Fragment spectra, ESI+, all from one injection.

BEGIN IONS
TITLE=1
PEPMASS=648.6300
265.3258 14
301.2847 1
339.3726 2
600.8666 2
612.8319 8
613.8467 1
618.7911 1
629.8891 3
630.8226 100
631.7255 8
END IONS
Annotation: Likely inorganic or metal-containing ion. Retention 60.8 min.

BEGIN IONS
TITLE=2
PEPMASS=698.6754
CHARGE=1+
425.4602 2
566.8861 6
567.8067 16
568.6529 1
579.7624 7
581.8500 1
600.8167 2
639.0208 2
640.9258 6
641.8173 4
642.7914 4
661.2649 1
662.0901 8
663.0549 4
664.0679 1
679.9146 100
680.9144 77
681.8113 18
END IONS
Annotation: Likely inorganic or metal-containing ion. Retention 63.2 min.

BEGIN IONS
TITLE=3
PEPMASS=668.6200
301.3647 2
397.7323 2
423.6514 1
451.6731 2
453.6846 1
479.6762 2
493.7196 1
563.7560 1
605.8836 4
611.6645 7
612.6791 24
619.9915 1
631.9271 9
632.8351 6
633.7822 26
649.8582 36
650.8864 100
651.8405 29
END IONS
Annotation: Tentative composition C41H82NO5+. Much of the strong signal is not assigned to this ion. Retention 64.2 min.

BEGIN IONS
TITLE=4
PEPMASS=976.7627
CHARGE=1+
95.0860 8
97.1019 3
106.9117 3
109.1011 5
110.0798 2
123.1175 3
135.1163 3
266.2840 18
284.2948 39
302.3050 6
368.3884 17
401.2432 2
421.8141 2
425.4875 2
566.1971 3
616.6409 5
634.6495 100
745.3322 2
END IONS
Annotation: A weak lead: Hex2Cer 42:0;O2, C54H105NO13, [M+H]+. Retention 63.6 min.

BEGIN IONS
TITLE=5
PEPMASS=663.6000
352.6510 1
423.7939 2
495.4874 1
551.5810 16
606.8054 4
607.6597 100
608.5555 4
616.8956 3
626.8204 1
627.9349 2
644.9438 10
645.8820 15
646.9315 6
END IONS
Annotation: Likely inorganic or metal-containing ion. Retention 64.1 min.

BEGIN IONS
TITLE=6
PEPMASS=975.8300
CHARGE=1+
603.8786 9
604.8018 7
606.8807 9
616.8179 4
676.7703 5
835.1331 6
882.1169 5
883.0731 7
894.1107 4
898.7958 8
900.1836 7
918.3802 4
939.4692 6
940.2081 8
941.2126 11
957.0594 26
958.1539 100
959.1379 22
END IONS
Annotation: Tentative composition C59H111N2O8+. Another ion of the same compound would help confirm this. Much of the strong signal is not assigned to this ion. Retention 66.9 min.

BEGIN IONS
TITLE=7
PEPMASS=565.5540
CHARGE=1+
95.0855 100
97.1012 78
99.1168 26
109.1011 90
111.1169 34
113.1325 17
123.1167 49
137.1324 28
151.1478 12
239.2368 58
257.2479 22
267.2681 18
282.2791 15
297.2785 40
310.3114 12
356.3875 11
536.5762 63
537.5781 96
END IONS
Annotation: Small ions: 137.1324 C10H17+, 123.1167 C9H15+, 113.1325 C8H17+, 111.1169 C8H15+, 109.1011 C8H13+, 99.1168 C7H15+, 97.1012 C7H13+, 95.0855 C7H11+. No formula scored well. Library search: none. Retention 65.7 min.

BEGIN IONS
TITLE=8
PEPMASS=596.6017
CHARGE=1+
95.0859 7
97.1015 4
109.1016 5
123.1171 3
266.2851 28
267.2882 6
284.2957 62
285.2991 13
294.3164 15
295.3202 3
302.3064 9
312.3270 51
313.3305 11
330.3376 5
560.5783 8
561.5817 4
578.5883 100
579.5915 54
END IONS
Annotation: Small ions: 109.1016 C8H13+, 95.0859 C7H11+. No formula scored well. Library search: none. Retention 62.9 min.

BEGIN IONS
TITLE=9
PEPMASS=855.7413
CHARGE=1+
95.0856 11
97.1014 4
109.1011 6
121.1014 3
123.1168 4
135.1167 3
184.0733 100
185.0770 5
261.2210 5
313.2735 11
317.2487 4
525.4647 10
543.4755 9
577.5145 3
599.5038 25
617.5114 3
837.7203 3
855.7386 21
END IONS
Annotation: Small ions: 109.1011 C8H13+, 95.0856 C7H11+. No formula scored well. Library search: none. Retention 66.5 min.

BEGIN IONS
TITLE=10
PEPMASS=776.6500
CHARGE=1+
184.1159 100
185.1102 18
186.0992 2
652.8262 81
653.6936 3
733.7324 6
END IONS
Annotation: The ion is C44H91NO7P+. A better scan would help confirm this. Much of the strong signal is not assigned to this ion. Retention 61.5 min.

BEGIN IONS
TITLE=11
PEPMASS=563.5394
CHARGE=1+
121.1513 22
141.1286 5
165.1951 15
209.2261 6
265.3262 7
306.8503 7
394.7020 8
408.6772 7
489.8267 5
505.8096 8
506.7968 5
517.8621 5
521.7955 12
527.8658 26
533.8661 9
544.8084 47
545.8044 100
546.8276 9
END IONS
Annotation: Likely inorganic or metal-containing ion. Retention 64.0 min.

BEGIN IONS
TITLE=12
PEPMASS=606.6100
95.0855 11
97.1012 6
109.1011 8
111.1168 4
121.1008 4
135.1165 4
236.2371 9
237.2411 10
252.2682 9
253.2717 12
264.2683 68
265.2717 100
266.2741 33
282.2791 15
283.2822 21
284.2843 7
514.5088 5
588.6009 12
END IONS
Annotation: Mass differences fit H2O to 588.6009. Small ions: 109.1011 C8H13+, 97.1012 C7H13+, 95.0855 C7H11+. No formula scored well. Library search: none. Retention 64.5 min.

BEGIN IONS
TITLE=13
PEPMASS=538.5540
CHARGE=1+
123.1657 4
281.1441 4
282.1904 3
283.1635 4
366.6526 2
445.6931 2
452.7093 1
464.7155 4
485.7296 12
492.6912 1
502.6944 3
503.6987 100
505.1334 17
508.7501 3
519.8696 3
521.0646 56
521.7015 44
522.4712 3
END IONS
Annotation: Likely inorganic or metal-containing ion. Retention 62.4 min.

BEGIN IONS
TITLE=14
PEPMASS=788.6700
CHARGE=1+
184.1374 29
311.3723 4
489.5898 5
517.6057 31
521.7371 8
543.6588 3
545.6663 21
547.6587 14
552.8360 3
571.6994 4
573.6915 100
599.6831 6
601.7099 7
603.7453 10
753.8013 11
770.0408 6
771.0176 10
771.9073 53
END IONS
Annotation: Tentative composition C49H90NO6+. A better scan would help confirm this. Much of the strong signal is not assigned to this ion. Retention 67.4 min.

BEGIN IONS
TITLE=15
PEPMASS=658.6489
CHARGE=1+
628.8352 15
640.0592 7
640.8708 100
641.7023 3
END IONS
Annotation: The ion is C44H84NO2+. A better scan would help confirm this. Much of the strong signal is not assigned to this ion. Retention 62.2 min.

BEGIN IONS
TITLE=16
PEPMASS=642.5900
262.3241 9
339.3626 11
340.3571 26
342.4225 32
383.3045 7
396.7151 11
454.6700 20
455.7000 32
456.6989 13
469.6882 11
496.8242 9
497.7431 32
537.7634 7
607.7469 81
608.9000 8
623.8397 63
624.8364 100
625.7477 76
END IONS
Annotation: Likely inorganic or metal-containing ion. Retention 64.2 min.

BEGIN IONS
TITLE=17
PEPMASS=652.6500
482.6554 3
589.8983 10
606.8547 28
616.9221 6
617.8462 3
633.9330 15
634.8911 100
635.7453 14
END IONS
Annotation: Likely inorganic or metal-containing ion. Retention 66.0 min.

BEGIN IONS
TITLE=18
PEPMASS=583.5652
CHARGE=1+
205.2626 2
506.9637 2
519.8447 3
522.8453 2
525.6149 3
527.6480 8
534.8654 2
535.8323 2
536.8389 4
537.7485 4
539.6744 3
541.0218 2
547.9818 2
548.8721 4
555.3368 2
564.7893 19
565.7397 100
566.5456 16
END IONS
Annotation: Likely inorganic or metal-containing ion. Retention 65.7 min.

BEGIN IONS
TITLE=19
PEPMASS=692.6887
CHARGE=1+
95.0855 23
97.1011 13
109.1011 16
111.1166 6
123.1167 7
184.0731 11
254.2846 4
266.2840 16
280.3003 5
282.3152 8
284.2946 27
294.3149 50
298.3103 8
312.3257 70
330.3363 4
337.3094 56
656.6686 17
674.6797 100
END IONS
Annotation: Mass differences fit H2O to 674.6797, 2 H2O to 656.6686. Likely the lipid Cer 45:1;O2 (C45H89NO3, [M+H]+). Retention 67.1 min.

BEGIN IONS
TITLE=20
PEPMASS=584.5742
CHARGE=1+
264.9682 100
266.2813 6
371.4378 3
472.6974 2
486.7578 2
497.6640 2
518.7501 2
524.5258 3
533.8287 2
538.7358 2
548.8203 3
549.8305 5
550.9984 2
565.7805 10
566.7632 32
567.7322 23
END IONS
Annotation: Likely inorganic or metal-containing ion. Retention 62.3 min.

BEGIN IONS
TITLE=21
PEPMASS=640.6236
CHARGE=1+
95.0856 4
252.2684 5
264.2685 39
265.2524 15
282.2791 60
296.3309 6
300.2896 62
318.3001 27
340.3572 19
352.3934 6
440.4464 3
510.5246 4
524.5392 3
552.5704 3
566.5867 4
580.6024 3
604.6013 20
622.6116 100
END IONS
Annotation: Mass differences fit H2O to 622.6116, 2 H2O to 604.6013. A weak lead: Cer 40:0;O3, C40H81NO4, [M+H]+. Retention 63.1 min.

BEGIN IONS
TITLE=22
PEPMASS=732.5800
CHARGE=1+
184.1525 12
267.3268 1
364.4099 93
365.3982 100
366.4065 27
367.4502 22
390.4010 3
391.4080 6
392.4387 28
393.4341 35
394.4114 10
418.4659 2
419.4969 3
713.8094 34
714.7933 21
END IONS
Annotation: Tentative composition C41H81NO7P+. The selected precursor is its M+2 isotope peak. Retention 61.0 min.

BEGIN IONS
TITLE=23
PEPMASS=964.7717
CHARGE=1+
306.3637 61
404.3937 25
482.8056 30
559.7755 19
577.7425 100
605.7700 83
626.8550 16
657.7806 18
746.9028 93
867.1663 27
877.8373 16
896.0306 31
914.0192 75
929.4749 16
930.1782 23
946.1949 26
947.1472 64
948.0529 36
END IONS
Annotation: Tentative composition C64H102NO5+. Another ion of the same compound would help confirm this. Much of the strong signal is not assigned to this ion. Retention 63.2 min.

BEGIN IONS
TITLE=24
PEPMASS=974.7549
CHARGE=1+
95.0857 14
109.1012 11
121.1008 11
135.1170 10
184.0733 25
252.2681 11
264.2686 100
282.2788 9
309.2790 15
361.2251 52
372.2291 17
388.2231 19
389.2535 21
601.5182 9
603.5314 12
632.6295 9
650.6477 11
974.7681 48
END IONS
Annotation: Mass differences fit C12H20O10 to 650.6477. Tentative composition C54H104NO13+. A better scan would help confirm this. Retention 63.0 min.

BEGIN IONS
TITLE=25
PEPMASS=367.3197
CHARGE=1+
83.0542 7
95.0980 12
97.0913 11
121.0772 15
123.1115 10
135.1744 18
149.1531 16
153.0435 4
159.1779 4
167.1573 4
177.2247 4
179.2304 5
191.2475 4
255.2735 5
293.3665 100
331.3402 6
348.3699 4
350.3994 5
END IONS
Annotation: The ion is C23H43O3+. A better scan would help confirm this. Much of the strong signal is not assigned to this ion. Retention 65.8 min.

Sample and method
Species: Homo sapiens
MS platform: LTQ Orbitrap Velos
Method: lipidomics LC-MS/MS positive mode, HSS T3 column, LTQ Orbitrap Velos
Treatment: icMERS-CoV infection
Material: primary human airway epithelial cells
Time: 48 h
Title: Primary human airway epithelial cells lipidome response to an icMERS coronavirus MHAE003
